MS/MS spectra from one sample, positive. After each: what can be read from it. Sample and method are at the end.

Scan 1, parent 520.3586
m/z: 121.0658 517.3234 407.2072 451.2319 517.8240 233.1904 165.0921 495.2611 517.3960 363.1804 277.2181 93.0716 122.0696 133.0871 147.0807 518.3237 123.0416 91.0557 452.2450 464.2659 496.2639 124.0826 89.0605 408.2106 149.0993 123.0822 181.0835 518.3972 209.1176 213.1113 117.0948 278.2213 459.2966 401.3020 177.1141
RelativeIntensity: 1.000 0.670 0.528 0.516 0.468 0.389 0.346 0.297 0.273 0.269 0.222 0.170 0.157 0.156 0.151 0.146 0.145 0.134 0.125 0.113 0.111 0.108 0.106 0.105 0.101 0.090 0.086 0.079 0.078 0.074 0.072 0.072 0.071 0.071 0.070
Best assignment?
Fragments with one fitting formula: 93.0716 C7H9+, 89.0605 C4H9O2+. Formula: undetermined. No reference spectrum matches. Observed at 7.8 min.

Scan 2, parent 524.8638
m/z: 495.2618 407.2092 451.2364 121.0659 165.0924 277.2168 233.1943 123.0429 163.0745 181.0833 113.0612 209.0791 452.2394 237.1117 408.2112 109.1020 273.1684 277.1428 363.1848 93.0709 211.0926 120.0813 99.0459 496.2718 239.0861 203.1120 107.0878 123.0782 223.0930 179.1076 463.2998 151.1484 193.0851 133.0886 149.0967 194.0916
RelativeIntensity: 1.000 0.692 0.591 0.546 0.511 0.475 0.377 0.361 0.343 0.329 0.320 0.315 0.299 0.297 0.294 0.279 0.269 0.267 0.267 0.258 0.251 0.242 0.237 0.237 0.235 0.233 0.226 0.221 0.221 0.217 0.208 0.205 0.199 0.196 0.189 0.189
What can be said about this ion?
Fragments with one fitting formula: 107.0878 C8H11+, 93.0709 C7H9+. Formula: undetermined. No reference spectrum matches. Observed at 8.1 min.

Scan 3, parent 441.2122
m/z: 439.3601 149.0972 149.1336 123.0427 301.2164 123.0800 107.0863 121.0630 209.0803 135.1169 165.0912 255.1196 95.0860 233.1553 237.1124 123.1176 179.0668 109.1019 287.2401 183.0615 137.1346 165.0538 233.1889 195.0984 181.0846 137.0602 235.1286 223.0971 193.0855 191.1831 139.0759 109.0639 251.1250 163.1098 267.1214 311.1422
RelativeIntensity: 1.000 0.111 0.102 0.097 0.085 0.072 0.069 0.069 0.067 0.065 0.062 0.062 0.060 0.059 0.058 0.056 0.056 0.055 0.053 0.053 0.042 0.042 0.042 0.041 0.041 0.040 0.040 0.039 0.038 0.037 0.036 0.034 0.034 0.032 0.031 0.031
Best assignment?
Tentative composition C20H34NaO9+. This spectrum alone may not be enough to confirm it. Some main peaks are unassigned, so the spectrum may be mixed. Observed at 9.0 min.

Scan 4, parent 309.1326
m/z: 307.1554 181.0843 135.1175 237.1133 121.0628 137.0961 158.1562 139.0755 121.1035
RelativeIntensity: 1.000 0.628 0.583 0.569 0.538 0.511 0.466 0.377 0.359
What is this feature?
Tentative composition C14H22NaO6+. This scan alone may not settle the call. Observed at 9.3 min.
Annotated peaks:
  m/z 181.0843 C8H14NaO3+
  m/z 139.0755 C8H11O2+
  m/z 135.1175 C10H15+
  m/z 121.1035 C9H13+
  m/z 121.0628 C6H10NaO+

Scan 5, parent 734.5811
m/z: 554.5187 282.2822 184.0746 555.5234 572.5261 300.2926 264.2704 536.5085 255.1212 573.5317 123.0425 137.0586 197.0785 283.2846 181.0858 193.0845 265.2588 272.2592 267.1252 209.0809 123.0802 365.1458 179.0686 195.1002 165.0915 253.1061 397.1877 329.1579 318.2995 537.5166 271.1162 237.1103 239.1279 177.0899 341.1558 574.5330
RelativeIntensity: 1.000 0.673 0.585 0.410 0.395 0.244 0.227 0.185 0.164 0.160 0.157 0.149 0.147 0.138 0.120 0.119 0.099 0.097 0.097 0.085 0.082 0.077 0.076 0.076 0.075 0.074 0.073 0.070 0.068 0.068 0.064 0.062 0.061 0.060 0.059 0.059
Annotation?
Neutral losses: C6H10O5 to 572.5261, C6H12O6 to 554.5187. Formula: undetermined. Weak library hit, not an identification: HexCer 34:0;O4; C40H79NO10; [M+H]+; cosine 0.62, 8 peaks. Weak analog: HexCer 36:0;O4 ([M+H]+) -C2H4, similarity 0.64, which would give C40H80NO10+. Observed at 9.3 min.

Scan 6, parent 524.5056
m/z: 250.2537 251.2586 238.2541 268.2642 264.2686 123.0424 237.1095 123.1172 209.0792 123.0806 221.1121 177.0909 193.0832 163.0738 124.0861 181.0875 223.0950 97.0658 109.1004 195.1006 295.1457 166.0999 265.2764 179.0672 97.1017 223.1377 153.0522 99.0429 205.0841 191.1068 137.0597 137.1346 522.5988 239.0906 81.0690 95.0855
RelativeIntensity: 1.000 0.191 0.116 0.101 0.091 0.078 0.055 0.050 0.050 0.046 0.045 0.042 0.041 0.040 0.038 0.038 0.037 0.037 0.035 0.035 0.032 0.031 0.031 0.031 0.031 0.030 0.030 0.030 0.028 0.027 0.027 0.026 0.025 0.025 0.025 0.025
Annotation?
C33H66NO3+; most likely C33H65NO3 as [M+H]+. No structure assigned. Class: Sphingolipids. This scan alone may not settle the call. Observed at 10.5 min.
Annotated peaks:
  m/z 268.2642 C17H34NO+
  m/z 264.2686 C18H34N+
  m/z 250.2537 C17H32N+
  m/z 238.2541 C16H32N+
  m/z 123.1172 C9H15+
  m/z 123.0806 C8H11O+

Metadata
Organism or sample type: Homo sapiens
Mass spectrometer: maXis
Method: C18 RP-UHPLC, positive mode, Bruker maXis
Material: infant stool
Clinical group: preterm infant
Data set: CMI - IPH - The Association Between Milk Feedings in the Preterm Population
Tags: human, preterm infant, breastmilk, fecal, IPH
